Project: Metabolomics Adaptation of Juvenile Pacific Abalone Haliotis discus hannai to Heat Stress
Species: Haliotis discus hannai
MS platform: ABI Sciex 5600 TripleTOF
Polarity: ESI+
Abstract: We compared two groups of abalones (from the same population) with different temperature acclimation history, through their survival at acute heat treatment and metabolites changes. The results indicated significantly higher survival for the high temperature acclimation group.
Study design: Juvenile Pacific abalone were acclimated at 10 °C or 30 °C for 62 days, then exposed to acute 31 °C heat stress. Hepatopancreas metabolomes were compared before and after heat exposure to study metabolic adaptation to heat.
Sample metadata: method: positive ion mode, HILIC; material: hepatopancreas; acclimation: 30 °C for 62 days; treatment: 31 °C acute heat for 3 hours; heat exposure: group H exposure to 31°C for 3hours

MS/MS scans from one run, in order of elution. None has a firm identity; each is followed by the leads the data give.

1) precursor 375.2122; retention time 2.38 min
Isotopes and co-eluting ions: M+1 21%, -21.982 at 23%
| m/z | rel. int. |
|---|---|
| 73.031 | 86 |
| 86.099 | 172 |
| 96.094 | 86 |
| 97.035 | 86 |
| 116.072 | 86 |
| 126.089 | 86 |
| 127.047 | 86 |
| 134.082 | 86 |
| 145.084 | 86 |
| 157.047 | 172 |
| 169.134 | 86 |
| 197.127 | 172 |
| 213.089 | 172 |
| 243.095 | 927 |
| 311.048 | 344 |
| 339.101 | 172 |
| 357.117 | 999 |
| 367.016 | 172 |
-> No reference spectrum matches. No confident formula. Low-mass fragments fit 134.082 C5H12NO3+, 116.072 C5H10NO2+, 86.099 C5H12N+. Commonly read as 86.099 (leucine or isoleucine immonium), though other structures fit.

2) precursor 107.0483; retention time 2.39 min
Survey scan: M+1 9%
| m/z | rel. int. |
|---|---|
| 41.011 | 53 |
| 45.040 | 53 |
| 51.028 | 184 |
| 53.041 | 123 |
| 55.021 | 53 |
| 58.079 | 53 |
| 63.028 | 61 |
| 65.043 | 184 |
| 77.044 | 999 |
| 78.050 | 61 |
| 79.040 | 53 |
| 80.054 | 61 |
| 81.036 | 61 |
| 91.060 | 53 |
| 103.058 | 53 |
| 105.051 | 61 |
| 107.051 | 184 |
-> Ion formula C7H7O+; adduct and structure open. Possibly formed in the source. Much of the strong signal is not assigned to this ion.

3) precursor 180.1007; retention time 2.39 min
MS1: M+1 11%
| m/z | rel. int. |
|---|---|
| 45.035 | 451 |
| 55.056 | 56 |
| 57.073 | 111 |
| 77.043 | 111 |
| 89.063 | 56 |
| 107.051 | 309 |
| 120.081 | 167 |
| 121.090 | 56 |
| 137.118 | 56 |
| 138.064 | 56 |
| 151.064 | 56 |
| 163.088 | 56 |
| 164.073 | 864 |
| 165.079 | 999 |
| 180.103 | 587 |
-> Likely formula C10H13NO2 ([M+H]+, ion C10H14NO2+). (p = 0.83).
Assigned peaks: 107.051 C7H7O+; 120.081 C8H10N+; 164.073 C9H10NO2+; 180.103 C10H14NO2+ precursor

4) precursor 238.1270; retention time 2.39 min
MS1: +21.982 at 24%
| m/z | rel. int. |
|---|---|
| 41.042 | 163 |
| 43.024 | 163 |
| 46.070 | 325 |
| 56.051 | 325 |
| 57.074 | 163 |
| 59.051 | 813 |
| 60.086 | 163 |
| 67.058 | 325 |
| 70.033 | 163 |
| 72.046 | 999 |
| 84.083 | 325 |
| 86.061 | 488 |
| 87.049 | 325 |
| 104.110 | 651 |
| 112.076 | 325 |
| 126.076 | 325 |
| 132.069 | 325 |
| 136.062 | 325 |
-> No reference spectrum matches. No confident formula. Low-mass fragments fit 86.061 C4H8NO+, 84.083 C5H10N+, 72.046 C3H6NO+, 59.051 C3H7O+, 56.051 C3H6N+. Commonly read as 84.083 (lysine or pipecolate immonium), though other structures fit.

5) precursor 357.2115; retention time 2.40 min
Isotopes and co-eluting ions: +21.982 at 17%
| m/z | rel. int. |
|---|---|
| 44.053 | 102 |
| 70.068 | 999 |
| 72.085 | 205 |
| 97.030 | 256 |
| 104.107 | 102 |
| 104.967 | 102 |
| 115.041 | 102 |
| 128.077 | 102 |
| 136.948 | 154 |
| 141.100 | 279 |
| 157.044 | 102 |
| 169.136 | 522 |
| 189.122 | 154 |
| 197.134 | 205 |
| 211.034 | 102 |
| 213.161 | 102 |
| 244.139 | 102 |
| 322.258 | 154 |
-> Ion formula probably C16H29N4O5+. This scan alone may not settle the call. Much of the strong signal is not assigned to this ion.

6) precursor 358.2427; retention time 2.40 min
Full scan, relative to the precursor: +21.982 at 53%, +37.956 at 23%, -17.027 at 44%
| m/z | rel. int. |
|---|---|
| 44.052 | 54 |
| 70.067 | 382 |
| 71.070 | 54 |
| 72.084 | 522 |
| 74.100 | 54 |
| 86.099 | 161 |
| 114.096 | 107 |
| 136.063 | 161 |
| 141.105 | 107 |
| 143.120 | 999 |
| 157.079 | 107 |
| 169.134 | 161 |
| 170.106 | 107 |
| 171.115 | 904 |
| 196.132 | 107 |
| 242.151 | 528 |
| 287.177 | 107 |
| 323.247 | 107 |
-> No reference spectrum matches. No confident formula. Low-mass fragments fit 143.120 C7H15N2O+, 86.099 C5H12N+, 70.067 C4H8N+. Commonly read as 86.099 (leucine or isoleucine immonium), 70.067 (proline immonium), though other structures fit.

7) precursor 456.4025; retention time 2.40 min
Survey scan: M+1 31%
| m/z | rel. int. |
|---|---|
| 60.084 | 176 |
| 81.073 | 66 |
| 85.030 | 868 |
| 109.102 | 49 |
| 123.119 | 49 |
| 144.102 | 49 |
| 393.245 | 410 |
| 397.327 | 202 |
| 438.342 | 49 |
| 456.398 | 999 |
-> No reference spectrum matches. No confident formula. Low-mass fragments fit 123.119 C9H15+, 109.102 C8H13+, 85.030 C4H5O2+.

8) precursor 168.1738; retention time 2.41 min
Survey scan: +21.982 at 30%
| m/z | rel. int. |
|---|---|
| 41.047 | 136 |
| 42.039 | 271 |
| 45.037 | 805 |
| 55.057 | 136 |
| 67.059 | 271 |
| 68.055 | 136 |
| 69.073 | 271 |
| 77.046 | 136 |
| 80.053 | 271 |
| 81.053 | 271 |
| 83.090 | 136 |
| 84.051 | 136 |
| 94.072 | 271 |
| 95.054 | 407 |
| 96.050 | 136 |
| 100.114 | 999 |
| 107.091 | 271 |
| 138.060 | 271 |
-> Ion formula probably C11H22N+. Much of the strong signal is not assigned to this ion.
